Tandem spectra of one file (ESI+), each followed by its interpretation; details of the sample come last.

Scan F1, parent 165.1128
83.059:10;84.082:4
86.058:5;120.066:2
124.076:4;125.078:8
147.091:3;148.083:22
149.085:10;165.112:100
The ion is C8H13N4+. This scan alone may not settle the call. Elutes at 878 s.

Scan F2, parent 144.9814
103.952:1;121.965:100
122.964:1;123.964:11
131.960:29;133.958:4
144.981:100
Reads as inorganic or metal-containing ion. Elutes at 878 s.

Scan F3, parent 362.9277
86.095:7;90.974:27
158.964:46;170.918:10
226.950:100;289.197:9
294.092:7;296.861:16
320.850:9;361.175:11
Reads as inorganic or metal-containing ion. This scan alone may not settle the call. Elutes at 880 s.

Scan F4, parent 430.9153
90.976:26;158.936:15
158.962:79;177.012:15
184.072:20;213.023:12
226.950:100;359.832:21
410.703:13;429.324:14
Reads as inorganic or metal-containing ion. This scan alone may not settle the call. Elutes at 880 s.

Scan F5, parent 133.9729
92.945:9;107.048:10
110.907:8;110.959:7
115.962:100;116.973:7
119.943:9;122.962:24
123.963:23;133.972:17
Likely formula C3H3NOS2 ([M+H]+, ion C3H4NOS2+). Elutes at 881 s.
Peak formulas, by exact mass: m/z 133.972 C3H4NOS2+ (precursor); m/z 115.962 C3H2NS2+ loss of H2O; m/z 92.945 CHOS2+ loss of C2H3N
Structure candidates for C3H3NOS2 [M+H]+, most likely first: 9% 2-hydroxysulfanyl-1,3-thiazole, OSc1nccs1; 3% Rhodanine, O=C1CSC(=S)N1; 88% other

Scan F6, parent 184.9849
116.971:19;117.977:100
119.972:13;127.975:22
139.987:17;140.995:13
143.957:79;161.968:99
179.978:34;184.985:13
Reads as inorganic or metal-containing ion. Elutes at 884 s.

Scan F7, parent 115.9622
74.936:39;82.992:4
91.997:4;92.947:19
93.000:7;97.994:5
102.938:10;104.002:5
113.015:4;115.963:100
Reads as inorganic or metal-containing ion. This scan alone may not settle the call. Elutes at 884 s.

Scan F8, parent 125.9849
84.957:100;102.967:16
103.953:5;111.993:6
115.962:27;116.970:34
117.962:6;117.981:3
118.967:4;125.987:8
Reads as inorganic or metal-containing ion. Elutes at 884 s.

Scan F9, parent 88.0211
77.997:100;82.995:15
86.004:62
The ion is C3H6NS+. This scan alone may not settle the call. Elutes at 884 s.

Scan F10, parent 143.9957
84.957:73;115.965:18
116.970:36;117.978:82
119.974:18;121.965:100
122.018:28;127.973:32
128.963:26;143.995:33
Reads as inorganic or metal-containing ion. Elutes at 884 s.

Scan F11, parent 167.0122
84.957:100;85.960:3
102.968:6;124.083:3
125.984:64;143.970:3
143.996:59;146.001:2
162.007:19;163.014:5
Reads as inorganic or metal-containing ion. Elutes at 886 s.

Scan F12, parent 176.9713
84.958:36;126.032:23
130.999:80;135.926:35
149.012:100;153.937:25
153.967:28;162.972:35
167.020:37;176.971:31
Tentative composition CH7O6P2+. Much of the strong signal is not assigned to this ion. Elutes at 889 s.

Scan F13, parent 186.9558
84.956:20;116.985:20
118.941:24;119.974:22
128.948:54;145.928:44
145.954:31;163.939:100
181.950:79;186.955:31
Reads as inorganic or metal-containing ion. This scan alone may not settle the call. Elutes at 889 s.

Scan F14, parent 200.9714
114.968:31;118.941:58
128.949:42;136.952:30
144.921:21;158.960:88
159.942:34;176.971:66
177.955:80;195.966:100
Reads as inorganic or metal-containing ion. Elutes at 890 s.

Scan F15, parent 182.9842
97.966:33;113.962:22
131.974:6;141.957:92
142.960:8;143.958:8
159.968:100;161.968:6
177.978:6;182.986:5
Reads as inorganic or metal-containing ion. Elutes at 890 s.

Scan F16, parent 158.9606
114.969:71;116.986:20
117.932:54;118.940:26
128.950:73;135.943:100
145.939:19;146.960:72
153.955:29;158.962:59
Reads as inorganic or metal-containing ion. Elutes at 891 s.

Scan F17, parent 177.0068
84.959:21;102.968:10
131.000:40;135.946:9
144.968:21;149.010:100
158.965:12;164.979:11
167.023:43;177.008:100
Reads as metal adduct ion. This scan alone may not settle the call. Elutes at 891 s.

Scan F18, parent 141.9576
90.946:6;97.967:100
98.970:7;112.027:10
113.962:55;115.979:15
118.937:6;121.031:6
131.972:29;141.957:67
Reads as inorganic or metal-containing ion. Elutes at 894 s.

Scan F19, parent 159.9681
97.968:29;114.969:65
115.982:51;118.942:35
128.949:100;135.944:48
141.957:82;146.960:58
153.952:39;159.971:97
Reads as inorganic or metal-containing ion. Elutes at 894 s.

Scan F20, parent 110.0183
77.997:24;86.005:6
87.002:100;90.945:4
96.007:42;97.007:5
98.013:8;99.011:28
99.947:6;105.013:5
Reads as magnesium adduct ion (MgC2H7O2Na+). Elutes at 894 s.

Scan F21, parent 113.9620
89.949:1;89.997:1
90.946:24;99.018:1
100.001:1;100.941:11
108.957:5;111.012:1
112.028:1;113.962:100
Reads as iron adduct ion (FeC2H4NO+). This scan alone may not settle the call. Elutes at 895 s.

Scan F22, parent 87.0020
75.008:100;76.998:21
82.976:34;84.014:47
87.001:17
Reads as inorganic or metal-containing ion. This scan alone may not settle the call. Elutes at 895 s.

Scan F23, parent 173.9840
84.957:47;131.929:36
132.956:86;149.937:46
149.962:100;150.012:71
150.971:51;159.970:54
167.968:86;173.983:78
Reads as inorganic or metal-containing ion. Elutes at 896 s.

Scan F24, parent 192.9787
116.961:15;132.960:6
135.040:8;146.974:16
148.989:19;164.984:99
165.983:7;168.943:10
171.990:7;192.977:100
Reads as inorganic or metal-containing ion. This scan alone may not settle the call. Elutes at 897 s.

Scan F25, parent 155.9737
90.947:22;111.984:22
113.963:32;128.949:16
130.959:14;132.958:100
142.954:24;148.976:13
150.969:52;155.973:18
Reads as inorganic or metal-containing ion. Elutes at 897 s.

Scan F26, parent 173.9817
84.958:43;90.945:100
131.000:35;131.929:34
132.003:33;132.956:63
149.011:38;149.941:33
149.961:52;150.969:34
Formula: undetermined. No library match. Elutes at 898 s.

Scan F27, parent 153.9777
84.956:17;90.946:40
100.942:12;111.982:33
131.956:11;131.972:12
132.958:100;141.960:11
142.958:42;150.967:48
Reads as inorganic or metal-containing ion. This scan alone may not settle the call. Elutes at 900 s.

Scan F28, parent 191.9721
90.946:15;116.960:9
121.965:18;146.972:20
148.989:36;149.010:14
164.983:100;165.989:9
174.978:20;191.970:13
Reads as inorganic or metal-containing ion. This scan alone may not settle the call. Elutes at 900 s.

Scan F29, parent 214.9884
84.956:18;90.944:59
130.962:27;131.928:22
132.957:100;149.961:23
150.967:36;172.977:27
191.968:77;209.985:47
Reads as inorganic or metal-containing ion. This scan alone may not settle the call. Elutes at 900 s.

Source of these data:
MS platform: maXis
Sample: run type: blank
Project: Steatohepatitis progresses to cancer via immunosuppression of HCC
